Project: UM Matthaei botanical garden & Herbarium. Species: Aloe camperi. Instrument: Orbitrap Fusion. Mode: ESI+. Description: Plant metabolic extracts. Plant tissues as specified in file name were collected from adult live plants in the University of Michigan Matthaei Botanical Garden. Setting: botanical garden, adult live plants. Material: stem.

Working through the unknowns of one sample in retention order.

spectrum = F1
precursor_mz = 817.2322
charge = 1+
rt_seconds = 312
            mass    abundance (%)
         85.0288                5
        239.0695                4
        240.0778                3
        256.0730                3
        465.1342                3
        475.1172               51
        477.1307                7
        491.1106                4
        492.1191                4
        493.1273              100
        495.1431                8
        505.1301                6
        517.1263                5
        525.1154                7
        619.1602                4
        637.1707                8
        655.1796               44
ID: Ion formula probably C42H41O17+. Estimated probability 0.83.
Peak assignments: 655.1796: C36H31O12+ | 637.1707: C36H29O11+ | 517.1263: C32H21O7+ | 505.1301: C31H21O7+ | 495.1431: C30H23O7+ | 493.1273: C30H21O7+ | 475.1172: C30H19O6+ | 85.0288: C4H5O2+

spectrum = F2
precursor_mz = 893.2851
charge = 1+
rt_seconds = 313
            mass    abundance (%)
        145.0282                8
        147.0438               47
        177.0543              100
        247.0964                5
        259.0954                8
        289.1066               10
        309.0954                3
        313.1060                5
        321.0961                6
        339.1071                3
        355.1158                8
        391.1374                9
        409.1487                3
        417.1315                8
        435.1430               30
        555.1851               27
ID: Ion formula probably C43H50NaO19+. Another ion of the same compound would help confirm this. Estimated probability 0.58.
Peak assignments: 355.1158: C18H20NaO6+ | 289.1066: C16H17O5+ | 247.0964: C14H15O4+ | 177.0543: C10H9O3+ | 147.0438: C9H7O2+ | 145.0282: C9H5O2+

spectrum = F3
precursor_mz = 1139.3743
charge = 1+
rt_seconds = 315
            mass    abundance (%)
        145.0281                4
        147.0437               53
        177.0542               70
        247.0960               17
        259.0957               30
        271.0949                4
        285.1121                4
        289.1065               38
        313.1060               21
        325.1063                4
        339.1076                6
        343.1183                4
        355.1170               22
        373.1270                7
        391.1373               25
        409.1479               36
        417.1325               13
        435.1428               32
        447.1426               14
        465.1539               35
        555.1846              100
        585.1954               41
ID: Ion formula probably C50H68NaO28+. Another ion of the same compound would help confirm this. Estimated probability 0.73.
Peak assignments: 343.1183: C19H19O6+ | 339.1076: C16H19O8+ | 289.1065: C16H17O5+ | 247.0960: C14H15O4+ | 177.0542: C10H9O3+ | 147.0437: C9H7O2+ | 145.0281: C9H5O2+

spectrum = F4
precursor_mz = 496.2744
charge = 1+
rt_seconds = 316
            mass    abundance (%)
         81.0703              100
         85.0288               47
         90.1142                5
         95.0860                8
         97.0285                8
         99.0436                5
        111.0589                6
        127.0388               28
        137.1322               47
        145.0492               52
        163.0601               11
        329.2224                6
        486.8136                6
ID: [M+NH4]+ of C22H38O11; a weak lead is Jasminoside N, CC(C)=CCCC(C)=CCOC1OC(COC2OC(CO)C(O)C(O)C2O)C(O)C(O)C1O or something close to it. Estimated probability 0.51.
Structure candidates for C22H38O11 [M+NH4]+, most likely first: 0.12 Jasminoside N, CC(C)=CCCC(C)=CCOC1OC(COC2OC(CO)C(O)C(O)C2O)C(O)C(O)C1O | 0.09 C=CC(C)(CCC=C(C)C)OC1OC(CO)C(OC2OC(CO)C(O)C(O)C2O)C(O)C1O | 0.06 CC(C)=CCCC(C)=CCOC1OC(CO)C(OC2OC(CO)C(O)C(O)C2O)C(O)C1O | 0.03 C=CC(C)(CCC=C(C)C)OC1OC(COC2OC(CO)C(O)C(O)C2O)C(O)C(O)C1O (in silico) | 0.70 other
Peak assignments: 163.0601: C6H11O5+ | 145.0492: C6H9O4+ | 137.1322: C10H17+ | 127.0388: C6H7O3+ | 99.0436: C5H7O2+ | 97.0285: C5H5O2+ | 95.0860: C7H11+ | 85.0288: C4H5O2+ | 81.0703: C6H9+

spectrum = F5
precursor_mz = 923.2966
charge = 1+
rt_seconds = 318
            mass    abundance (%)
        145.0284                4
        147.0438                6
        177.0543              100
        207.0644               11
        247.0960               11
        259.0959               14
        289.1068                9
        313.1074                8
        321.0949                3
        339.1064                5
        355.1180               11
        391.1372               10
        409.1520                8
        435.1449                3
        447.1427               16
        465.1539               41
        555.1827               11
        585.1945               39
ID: Ion formula probably C44H52NaO20+. Another ion of the same compound would help confirm this. Estimated probability 0.67.
Peak assignments: 555.1827: C27H32NaO11+ | 355.1180: C20H19O6+ | 313.1074: C18H17O5+ | 289.1068: C16H17O5+ | 259.0959: C15H15O4+ | 247.0960: C14H15O4+ | 207.0644: C11H11O4+ | 177.0543: C10H9O3+ | 147.0438: C9H7O2+ | 145.0284: C9H5O2+

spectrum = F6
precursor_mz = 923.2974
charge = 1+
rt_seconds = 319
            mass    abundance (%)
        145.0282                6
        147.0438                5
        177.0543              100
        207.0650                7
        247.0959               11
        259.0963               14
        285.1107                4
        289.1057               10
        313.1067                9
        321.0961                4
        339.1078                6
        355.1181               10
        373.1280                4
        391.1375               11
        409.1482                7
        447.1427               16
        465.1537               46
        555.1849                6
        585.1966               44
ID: Ion formula probably C44H52NaO20+. Another ion of the same compound would help confirm this. Estimated probability 0.57.
Peak assignments: 355.1181: C20H19O6+ | 339.1078: C16H19O8+ | 313.1067: C18H17O5+ | 289.1057: C14H18NaO5+ | 259.0963: C15H15O4+ | 247.0959: C14H15O4+ | 207.0650: C11H11O4+ | 177.0543: C10H9O3+ | 147.0438: C9H7O2+ | 145.0282: C9H5O2+

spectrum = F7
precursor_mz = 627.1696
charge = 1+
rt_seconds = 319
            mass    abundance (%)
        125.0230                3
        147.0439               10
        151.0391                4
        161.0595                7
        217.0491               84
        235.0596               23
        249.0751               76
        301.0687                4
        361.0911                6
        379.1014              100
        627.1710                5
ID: Ion formula probably C31H31O14+. Estimated probability 0.65.
Peak assignments: 627.1710: C31H31O14+ (precursor) | 379.1014: C18H19O9+ | 361.0911: C18H17O8+ | 249.0751: C13H13O5+ | 235.0596: C12H11O5+ | 217.0491: C12H9O4+ | 161.0595: C10H9O2+ | 147.0439: C9H7O2+

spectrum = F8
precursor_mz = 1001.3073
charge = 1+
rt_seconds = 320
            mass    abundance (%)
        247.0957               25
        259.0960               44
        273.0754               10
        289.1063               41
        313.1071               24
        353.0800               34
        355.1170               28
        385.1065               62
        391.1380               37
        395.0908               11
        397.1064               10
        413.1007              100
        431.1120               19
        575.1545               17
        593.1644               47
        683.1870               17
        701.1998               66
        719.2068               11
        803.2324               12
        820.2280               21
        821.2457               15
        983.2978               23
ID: Mass differences fit H2O to 983.2978, C6H12O6 to 821.2457.

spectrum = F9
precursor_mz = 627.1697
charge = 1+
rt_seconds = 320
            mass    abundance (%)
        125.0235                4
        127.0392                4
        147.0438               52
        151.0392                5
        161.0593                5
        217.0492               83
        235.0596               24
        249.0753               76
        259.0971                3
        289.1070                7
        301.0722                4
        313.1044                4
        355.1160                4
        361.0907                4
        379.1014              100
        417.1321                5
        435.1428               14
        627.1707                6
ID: Ion formula probably C31H31O14+. Estimated probability 0.65.
Peak assignments: 627.1707: C31H31O14+ (precursor) | 435.1428: C25H23O7+ | 417.1321: C25H21O6+ | 379.1014: C18H19O9+ | 301.0722: C16H13O6+ | 289.1070: C16H17O5+ | 249.0753: C13H13O5+ | 235.0596: C12H11O5+ | 217.0492: C12H9O4+ | 161.0593: C10H9O2+ | 151.0392: C8H7O3+ | 147.0438: C9H7O2+

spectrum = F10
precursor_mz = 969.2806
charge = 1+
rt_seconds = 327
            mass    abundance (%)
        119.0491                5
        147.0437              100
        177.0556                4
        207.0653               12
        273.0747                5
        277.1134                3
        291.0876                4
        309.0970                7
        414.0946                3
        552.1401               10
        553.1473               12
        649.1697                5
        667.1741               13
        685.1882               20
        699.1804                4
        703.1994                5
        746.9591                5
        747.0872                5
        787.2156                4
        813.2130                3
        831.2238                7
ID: Ion formula probably C50H49O20+. Estimated probability 0.64.
Peak assignments: 747.0872: C35H23O19+ | 703.1994: C37H35O14+ | 667.1741: C26H35O20+ | 649.1697: C37H29O11+ | 553.1473: C32H25O9+ | 309.0970: C15H17O7+ | 273.0747: C15H13O5+ | 207.0653: C11H11O4+ | 177.0556: C10H9O3+ | 147.0437: C9H7O2+ | 119.0491: C8H7O+

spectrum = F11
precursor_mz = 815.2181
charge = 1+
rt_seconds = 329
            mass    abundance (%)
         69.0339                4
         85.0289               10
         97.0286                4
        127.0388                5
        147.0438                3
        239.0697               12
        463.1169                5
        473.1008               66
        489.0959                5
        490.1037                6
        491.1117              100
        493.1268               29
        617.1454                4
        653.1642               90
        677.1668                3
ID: Ion formula probably C42H39O17+. Another ion of the same compound would help confirm this. Estimated probability 0.89.
Peak assignments: 653.1642: C36H29O12+ | 493.1268: C30H21O7+ | 491.1117: C30H19O7+ | 489.0959: C30H17O7+ | 473.1008: C30H17O6+ | 463.1169: C29H19O6+ | 239.0697: C15H11O3+ | 127.0388: C6H7O3+ | 85.0289: C4H5O2+

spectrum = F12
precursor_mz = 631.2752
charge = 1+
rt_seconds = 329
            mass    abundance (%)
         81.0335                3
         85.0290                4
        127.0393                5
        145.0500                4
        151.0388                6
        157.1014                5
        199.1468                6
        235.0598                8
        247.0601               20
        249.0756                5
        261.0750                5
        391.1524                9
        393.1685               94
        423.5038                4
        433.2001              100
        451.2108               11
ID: Ion formula probably C33H43O12+. Estimated probability 0.64.
Peak assignments: 451.2108: C27H31O6+ | 433.2001: C27H29O5+ | 393.1685: C24H25O5+ | 391.1524: C24H23O5+ | 261.0750: C14H13O5+ | 249.0756: C13H13O5+ | 247.0601: C13H11O5+ | 235.0598: C12H11O5+ | 157.1014: C12H13+ | 151.0388: C8H7O3+ | 127.0393: C6H7O3+ | 85.0290: C4H5O2+

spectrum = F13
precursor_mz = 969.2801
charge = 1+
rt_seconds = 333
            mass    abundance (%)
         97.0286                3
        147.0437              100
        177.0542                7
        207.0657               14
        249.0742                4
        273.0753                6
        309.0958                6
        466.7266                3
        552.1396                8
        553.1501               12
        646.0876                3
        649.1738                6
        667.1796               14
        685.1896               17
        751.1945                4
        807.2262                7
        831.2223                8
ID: Ion formula probably C50H49O20+. Estimated probability 0.64.
Peak assignments: 807.2262: C44H39O15+ | 685.1896: C37H33O13+ | 667.1796: C37H31O12+ | 553.1501: C32H25O9+ | 309.0958: C15H17O7+ | 273.0753: C15H13O5+ | 207.0657: C11H11O4+ | 177.0542: C10H9O3+ | 147.0437: C9H7O2+

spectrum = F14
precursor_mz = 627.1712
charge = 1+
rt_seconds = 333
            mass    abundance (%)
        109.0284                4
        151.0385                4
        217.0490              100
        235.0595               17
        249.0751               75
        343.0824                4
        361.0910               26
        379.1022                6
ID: Ion formula probably C31H31O14+. Estimated probability 0.65.
Peak assignments: 379.1022: C18H19O9+ | 361.0910: C18H17O8+ | 249.0751: C13H13O5+ | 235.0595: C12H11O5+ | 217.0490: C12H9O4+ | 151.0385: C8H7O3+

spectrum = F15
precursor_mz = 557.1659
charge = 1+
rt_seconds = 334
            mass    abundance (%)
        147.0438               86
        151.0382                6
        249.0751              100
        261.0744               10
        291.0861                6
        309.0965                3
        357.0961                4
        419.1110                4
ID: [M+H]+ of C28H28O12; a weak lead is Aloenin-2'-p-coumaroyl ester, COc1cc(-c2c(C)cc(O)cc2OC2OC(CO)C(O)C(O)C2OC(=O)C=Cc2ccc(O)cc2)oc(=O)c1 or something close to it. Estimated probability 0.51.
Structure candidates for C28H28O12 [M+H]+, most likely first: 0.36 Aloenin-2'-p-coumaroyl ester, COc1cc(-c2c(C)cc(O)cc2OC2OC(CO)C(O)C(O)C2OC(=O)C=Cc2ccc(O)cc2)oc(=O)c1 | 0.18 COc1cc(-c2c(C)cc(O)cc2OC2OC(COC(=O)C=Cc3ccc(O)cc3)C(O)C(O)C2O)oc(=O)c1 | 0.46 other
Peak assignments: 291.0861: C15H15O6+ | 249.0751: C13H13O5+ | 151.0382: C8H7O3+ | 147.0438: C9H7O2+

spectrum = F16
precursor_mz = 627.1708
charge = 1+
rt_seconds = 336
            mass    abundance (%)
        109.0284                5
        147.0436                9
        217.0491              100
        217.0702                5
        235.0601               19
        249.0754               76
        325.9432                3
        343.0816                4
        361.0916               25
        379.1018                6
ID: Ion formula probably C31H31O14+. Estimated probability 0.65.
Peak assignments: 379.1018: C18H19O9+ | 361.0916: C18H17O8+ | 343.0816: C18H15O7+ | 249.0754: C13H13O5+ | 235.0601: C12H11O5+ | 217.0702: C9H13O6+ | 217.0491: C12H9O4+ | 147.0436: C9H7O2+ | 109.0284: C6H5O2+

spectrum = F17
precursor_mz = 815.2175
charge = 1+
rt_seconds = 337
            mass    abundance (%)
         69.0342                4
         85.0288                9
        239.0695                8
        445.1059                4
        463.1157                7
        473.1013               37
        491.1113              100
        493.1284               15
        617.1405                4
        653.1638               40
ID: Ion formula probably C42H39O17+. Another ion of the same compound would help confirm this. Estimated probability 0.84.
Peak assignments: 653.1638: C36H29O12+ | 493.1284: C30H21O7+ | 491.1113: C30H19O7+ | 473.1013: C30H17O6+ | 463.1157: C29H19O6+ | 239.0695: C15H11O3+ | 85.0288: C4H5O2+ | 69.0342: C4H5O+

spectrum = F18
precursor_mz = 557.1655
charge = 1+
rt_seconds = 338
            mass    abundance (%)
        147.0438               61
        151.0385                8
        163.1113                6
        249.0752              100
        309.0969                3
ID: [M+H]+ of C28H28O12; a weak lead is Aloenin-2'-p-coumaroyl ester, COc1cc(-c2c(C)cc(O)cc2OC2OC(CO)C(O)C(O)C2OC(=O)C=Cc2ccc(O)cc2)oc(=O)c1 or something close to it. Estimated probability 0.52.
Structure candidates for C28H28O12 [M+H]+, most likely first: 0.36 Aloenin-2'-p-coumaroyl ester, COc1cc(-c2c(C)cc(O)cc2OC2OC(CO)C(O)C(O)C2OC(=O)C=Cc2ccc(O)cc2)oc(=O)c1 | 0.18 COc1cc(-c2c(C)cc(O)cc2OC2OC(COC(=O)C=Cc3ccc(O)cc3)C(O)C(O)C2O)oc(=O)c1 | 0.46 other
Peak assignments: 249.0752: C13H13O5+ | 163.1113: C11H15O+ | 151.0385: C8H7O3+ | 147.0438: C9H7O2+

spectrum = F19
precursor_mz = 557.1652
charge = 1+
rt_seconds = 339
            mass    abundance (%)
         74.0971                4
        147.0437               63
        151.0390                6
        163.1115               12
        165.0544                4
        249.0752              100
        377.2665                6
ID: [M+H]+ of C28H28O12; a weak lead is Aloenin-2'-p-coumaroyl ester, COc1cc(-c2c(C)cc(O)cc2OC2OC(CO)C(O)C(O)C2OC(=O)C=Cc2ccc(O)cc2)oc(=O)c1 or something close to it. Estimated probability 0.51.
Structure candidates for C28H28O12 [M+H]+, most likely first: 0.36 Aloenin-2'-p-coumaroyl ester, COc1cc(-c2c(C)cc(O)cc2OC2OC(CO)C(O)C(O)C2OC(=O)C=Cc2ccc(O)cc2)oc(=O)c1 | 0.18 COc1cc(-c2c(C)cc(O)cc2OC2OC(COC(=O)C=Cc3ccc(O)cc3)C(O)C(O)C2O)oc(=O)c1 | 0.46 other
Peak assignments: 249.0752: C13H13O5+ | 165.0544: C9H9O3+ | 163.1115: C11H15O+ | 151.0390: C8H7O3+ | 147.0437: C9H7O2+

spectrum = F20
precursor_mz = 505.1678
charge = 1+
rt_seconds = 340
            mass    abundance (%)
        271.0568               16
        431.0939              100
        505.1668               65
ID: Ranked ion formulas (unconfirmed): C23H30NaO11+ 0.56. The first would be C23H30O11 as [M+Na]+. If C23H30NaO11+: fragment formulas: 431.0939 C19H20NaO10+, 271.0568 C13H12NaO5+.

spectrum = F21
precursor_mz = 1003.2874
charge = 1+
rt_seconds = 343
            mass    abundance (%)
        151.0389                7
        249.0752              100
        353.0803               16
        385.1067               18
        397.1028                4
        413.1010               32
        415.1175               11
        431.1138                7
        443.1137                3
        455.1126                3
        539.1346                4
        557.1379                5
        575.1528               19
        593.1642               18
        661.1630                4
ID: Ion C48H52NaO22+, likely [2M+Na]+ of C24H26O11; structure open. Another ion of the same compound would help confirm this. Estimated probability 0.71.
Peak assignments: 661.1630: C27H33O19+ | 557.1379: C20H29O18+ | 431.1138: C25H19O7+ | 249.0752: C13H13O5+ | 151.0389: C8H7O3+

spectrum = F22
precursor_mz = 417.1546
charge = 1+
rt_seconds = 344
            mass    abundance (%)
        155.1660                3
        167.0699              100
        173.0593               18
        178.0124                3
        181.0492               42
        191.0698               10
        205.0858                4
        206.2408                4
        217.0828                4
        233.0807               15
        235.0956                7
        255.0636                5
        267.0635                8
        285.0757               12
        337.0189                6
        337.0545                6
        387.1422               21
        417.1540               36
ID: [M+H-H2O]+ of C22H26O9; best candidate, uncertain: Ciwujiatone, COc1cc(C(=O)C2COC(c3cc(OC)c(O)c(OC)c3)C2CO)cc(OC)c1O. Estimated probability 0.58.
Structure candidates for C22H26O9 [M+H-H2O]+, most likely first: 0.58 Ciwujiatone, COc1cc(C(=O)C2COC(c3cc(OC)c(O)c(OC)c3)C2CO)cc(OC)c1O | 0.03 COc1cc(C2OCC3C2COC3(O)c2cc(OC)c(O)c(OC)c2)cc(OC)c1O (in silico) | 0.39 other
Peak assignments: 417.1540: C22H25O8+ (precursor) | 387.1422: C21H23O7+ | 285.0757: C16H13O5+ | 235.0956: C13H15O4+ | 233.0807: C13H13O4+ | 191.0698: C11H11O3+ | 181.0492: C9H9O4+ | 173.0593: C11H9O2+ | 167.0699: C9H11O3+
